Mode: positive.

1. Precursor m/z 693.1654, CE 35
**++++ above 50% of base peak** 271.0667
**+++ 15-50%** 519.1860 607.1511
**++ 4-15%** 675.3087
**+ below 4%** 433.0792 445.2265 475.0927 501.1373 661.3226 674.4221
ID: Ranked ion formulas (unconfirmed): C23H39N2O18P2+ (score 0.46, explains 80%); C25H34N4O17P+ (score 0.18, explains 78%). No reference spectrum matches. Eluted at 51.6 min.

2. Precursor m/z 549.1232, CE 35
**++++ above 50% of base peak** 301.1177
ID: Ion formula probably C25H25O14+. A better scan would help confirm this. Much of the strong signal is not assigned to this ion. Eluted at 51.6 min.

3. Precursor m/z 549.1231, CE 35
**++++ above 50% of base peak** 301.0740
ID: Ion formula probably C25H25O14+. A better scan would help confirm this. Eluted at 51.6 min.

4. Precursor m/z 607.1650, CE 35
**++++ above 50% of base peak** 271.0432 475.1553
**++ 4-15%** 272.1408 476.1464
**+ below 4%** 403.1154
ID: Ion formula probably C28H31O15+. A better scan would help confirm this. Eluted at 51.6 min.

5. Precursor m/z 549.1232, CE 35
**++++ above 50% of base peak** 301.0927 [C13H17O8+]
ID: Ion formula probably C25H25O14+. A better scan would help confirm this. Eluted at 51.7 min.
Candidates, with the chance of each: Peonidin 3-(6''-malonyl-glucoside), COc1cc(-c2[o+]c3cc(O)cc(O)c3cc2OC2OC(COC(=O)CC(=O)O)C(O)C(O)C2O)ccc1O as [M]+ 15% | Chrysoeriol 7-O-(6''-malonyl-glucoside), COc1cc(-c2cc(=O)c3c(O)cc(OC4OC(COC(=O)CC(=O)O)C(O)C(O)C4O)cc3o2)ccc1O as [M+H]+ 6% | COc1c(OC2OC(COC(=O)CC(=O)O)C(O)C(O)C2O)cc2oc(-c3ccc(O)cc3)cc(=O)c2c1O as [M+H]+ 5% | Luteolin 4'-methyl ether 7-(6''-malonylglucoside), COc1ccc(-c2cc(=O)c3c(O)cc(OC4OC(COC(=O)CC(=O)O)C(O)C(O)C4O)cc3o2)cc1O as [M+H]+ 5% | something else 69%

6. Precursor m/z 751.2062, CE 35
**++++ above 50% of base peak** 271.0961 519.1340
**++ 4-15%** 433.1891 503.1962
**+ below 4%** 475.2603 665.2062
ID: Ranked ion formulas (unconfirmed): C28H40N4O18P+ (score 0.27, explains 97%). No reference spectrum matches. Eluted at 51.8 min.

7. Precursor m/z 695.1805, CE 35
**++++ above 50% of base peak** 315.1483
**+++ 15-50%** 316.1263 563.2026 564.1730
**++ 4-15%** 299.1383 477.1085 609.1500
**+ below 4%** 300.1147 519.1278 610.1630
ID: Ranked ion formulas (unconfirmed): C25H36N4O17P+ (score 0.12, explains 95%). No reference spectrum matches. Eluted at 52.0 min.

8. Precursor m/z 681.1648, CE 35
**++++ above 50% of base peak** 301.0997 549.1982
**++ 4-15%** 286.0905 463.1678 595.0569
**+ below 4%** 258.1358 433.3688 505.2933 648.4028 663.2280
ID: Ion formula probably C30H33O18+. A better scan would help confirm this. Eluted at 52.0 min.

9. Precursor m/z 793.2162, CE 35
**++++ above 50% of base peak** 271.0999 519.1363 [C21H27O15+]
**++ 4-15%** 433.1759 545.3069 775.1594
**+ below 4%** 313.1149 475.1863 501.1210 707.2482
ID: Ion formula probably C34H42NaO20+. A better scan would help confirm this. Eluted at 52.2 min.

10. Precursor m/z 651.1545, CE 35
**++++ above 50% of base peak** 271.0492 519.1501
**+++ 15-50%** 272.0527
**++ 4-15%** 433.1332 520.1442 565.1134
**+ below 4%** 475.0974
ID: The ion is C29H31O17+. A better scan would help confirm this. Much of the strong signal is not assigned to this ion. Eluted at 52.4 min.

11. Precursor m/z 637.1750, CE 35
**++++ above 50% of base peak** 301.0853 [C20H13O3+] 505.1415
**++ 4-15%** 286.1756 618.3073 619.2831
**+ below 4%** 433.1370
ID: Ion formula probably C29H33O16+. A better scan would help confirm this. Eluted at 52.7 min.
Candidates for C29H32O16 [M+H]+, with the chance of each: COc1ccc(-c2cc(=O)c3c(O)cc(OC4OC(COC(C)=O)C(O)C(O)C4OC4OCC(O)(CO)C4O)cc3o2)cc1O 11% | COc1cc(-c2cc(=O)c3c(O)cc(OC4OC(COC(C)=O)C(O)C(O)C4OC4OCC(O)(CO)C4O)cc3o2)ccc1O 9% | COc1ccc(-c2cc(=O)c3c(OC4OCC(O)(CO)C4O)cc(OC4OC(COC(C)=O)C(O)C(O)C4O)cc3o2)cc1O 4% | something else 76%

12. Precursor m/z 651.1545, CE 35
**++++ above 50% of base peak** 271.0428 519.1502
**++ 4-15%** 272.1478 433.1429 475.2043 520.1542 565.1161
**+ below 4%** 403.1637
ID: Ranked ion formulas (unconfirmed): C23H32N4O16P+ (score 0.08, explains 92%). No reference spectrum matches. Eluted at 53.2 min.

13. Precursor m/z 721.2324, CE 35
**++++ above 50% of base peak** 271.1584 589.1776 [C25H33O16+ loss of C7H9NaO]
**+++ 15-50%** 403.1875 [C24H28NaO4+]
**++ 4-15%** 337.1955 [C26H25+] 433.1395 559.2972 573.3683 688.4081 692.8902 702.8406
ID: Ion formula probably C32H42NaO17+. A better scan would help confirm this. Eluted at 53.5 min.

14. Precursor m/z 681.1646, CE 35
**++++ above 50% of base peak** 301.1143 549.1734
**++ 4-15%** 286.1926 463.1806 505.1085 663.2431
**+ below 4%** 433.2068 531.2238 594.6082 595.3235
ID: Ranked ion formulas (unconfirmed): C24H34N4O17P+ (score 0.23, explains 72%). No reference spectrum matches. Eluted at 53.7 min.

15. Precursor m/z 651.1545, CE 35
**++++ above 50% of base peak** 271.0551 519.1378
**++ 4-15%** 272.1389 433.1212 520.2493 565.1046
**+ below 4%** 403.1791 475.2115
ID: The ion is C29H31O17+. A better scan would help confirm this. Eluted at 54.1 min.

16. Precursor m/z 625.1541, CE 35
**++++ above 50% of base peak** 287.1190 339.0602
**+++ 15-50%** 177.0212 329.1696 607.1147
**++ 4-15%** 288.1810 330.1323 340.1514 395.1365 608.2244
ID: Ion formula probably C31H29O14+. A better scan would help confirm this. Much of the strong signal is not assigned to this ion. Eluted at 54.3 min.

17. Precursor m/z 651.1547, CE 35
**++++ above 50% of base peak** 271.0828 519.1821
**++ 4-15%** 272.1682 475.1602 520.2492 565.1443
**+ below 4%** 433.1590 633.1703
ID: The ion is C29H31O17+. A better scan would help confirm this. Eluted at 54.9 min.

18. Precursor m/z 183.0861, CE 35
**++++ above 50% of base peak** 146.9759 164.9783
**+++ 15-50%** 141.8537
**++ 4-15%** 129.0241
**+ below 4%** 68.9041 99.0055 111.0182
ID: Likely inorganic or metal-containing ion. The spectrum may be mixed. Eluted at 57.1 min.

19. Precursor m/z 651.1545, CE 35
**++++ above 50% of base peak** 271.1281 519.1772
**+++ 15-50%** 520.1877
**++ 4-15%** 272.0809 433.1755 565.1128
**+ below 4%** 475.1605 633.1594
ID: The ion is C29H31O17+. A better scan would help confirm this. Much of the strong signal is not assigned to this ion. Eluted at 57.5 min.

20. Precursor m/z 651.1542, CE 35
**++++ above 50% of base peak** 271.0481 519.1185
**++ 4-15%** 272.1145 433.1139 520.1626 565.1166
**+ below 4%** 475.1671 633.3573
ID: Ranked ion formulas (unconfirmed): C23H32N4O16P+ (score 0.08, explains 89%). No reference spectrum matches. Eluted at 57.9 min.

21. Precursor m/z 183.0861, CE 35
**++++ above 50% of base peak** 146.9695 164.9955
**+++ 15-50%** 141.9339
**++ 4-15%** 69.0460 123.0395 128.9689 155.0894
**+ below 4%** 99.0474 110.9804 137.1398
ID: Ion formula probably C6H15O6+. A better scan would help confirm this. Much of the strong signal is not assigned to this ion. Eluted at 58.4 min.

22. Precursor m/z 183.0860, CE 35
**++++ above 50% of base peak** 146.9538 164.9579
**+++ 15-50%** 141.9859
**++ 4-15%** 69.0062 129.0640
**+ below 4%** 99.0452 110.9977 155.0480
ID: Ion formula probably C6H15O6+. A better scan would help confirm this. Much of the strong signal is not assigned to this ion. Eluted at 58.8 min.

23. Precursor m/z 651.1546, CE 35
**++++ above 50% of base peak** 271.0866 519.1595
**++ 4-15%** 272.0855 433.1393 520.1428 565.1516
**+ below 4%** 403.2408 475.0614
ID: The ion is C29H31O17+. A better scan would help confirm this. Much of the strong signal is not assigned to this ion. Eluted at 59.2 min.

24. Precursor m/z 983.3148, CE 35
**++++ above 50% of base peak** 519.1033
**+++ 15-50%** 735.3734
**++ 4-15%** 313.1559 [C21H22NaO+] 385.2581 [C21H37O6+] 433.2029 965.4028
**+ below 4%** 403.2532 475.1225 543.1182 966.4333
ID: Ion formula probably C46H56NaO22+. Eluted at 59.3 min.

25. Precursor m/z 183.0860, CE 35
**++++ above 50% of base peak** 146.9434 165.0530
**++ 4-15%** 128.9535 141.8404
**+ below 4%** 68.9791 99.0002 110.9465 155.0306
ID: Ion formula probably C6H15O6+. A better scan would help confirm this. Much of the strong signal is not assigned to this ion. Eluted at 59.4 min.

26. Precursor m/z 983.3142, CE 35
**++++ above 50% of base peak** 519.1296 [C28H23O10+]
**++ 4-15%** 433.1360 [C18H25O12+] 520.2483 735.3141
**+ below 4%** 736.2345 819.3379 965.3816
ID: Ion formula probably C46H56NaO22+. Eluted at 59.7 min.

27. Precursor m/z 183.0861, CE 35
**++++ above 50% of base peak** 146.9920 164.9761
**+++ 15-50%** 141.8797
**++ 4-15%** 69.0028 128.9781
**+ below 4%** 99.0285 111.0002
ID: Ion formula probably C6H15O6+. A better scan would help confirm this. Much of the strong signal is not assigned to this ion. Eluted at 59.8 min.

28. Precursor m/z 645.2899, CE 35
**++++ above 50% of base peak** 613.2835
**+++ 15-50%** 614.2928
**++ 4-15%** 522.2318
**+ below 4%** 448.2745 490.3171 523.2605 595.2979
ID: Ranked ion formulas (unconfirmed): C36H42FN4O4S+ (score 0.16, explains 92%). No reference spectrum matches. Eluted at 60.3 min.

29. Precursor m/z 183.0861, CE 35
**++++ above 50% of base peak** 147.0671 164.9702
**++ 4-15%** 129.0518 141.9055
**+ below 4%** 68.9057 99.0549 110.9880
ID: Ion formula probably C6H15O6+. Much of the strong signal is not assigned to this ion. Eluted at 60.3 min.

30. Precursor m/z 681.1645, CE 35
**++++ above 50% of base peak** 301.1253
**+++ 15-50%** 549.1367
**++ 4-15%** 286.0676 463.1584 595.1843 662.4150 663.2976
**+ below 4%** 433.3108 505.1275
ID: Ranked ion formulas (unconfirmed): C24H34N4O17P+ (score 0.10, explains 70%). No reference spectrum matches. Eluted at 60.6 min.

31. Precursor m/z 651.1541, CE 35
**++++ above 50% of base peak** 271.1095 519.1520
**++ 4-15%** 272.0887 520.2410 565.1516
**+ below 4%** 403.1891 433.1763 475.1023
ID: The ion is C29H31O17+. A better scan would help confirm this. Eluted at 60.8 min.

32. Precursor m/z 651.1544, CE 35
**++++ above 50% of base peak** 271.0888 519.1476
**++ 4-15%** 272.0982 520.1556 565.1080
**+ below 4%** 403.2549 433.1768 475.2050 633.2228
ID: The ion is C29H31O17+. A better scan would help confirm this. Much of the strong signal is not assigned to this ion. Eluted at 61.8 min.

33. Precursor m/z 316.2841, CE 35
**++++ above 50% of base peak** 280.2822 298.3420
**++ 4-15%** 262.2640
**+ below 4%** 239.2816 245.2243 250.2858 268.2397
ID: Ion formula probably C18H38NO3+. A better scan would help confirm this. Much of the strong signal is not assigned to this ion. Eluted at 63.8 min.

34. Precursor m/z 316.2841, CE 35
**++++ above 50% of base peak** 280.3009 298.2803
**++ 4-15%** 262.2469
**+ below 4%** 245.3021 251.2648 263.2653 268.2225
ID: Ion formula probably C18H38NO3+. A better scan would help confirm this. Much of the strong signal is not assigned to this ion. Eluted at 64.5 min.

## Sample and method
Listed for the study as a whole: Petroselinum crispum, blank sample
Instrument: LTQ-FT (Thermo Fisher Scientific)
This injection: cultivar: Paramount; organism: Petroselinum crispum; tissue: shoot
Dataset: LC-MS analysis of parsley
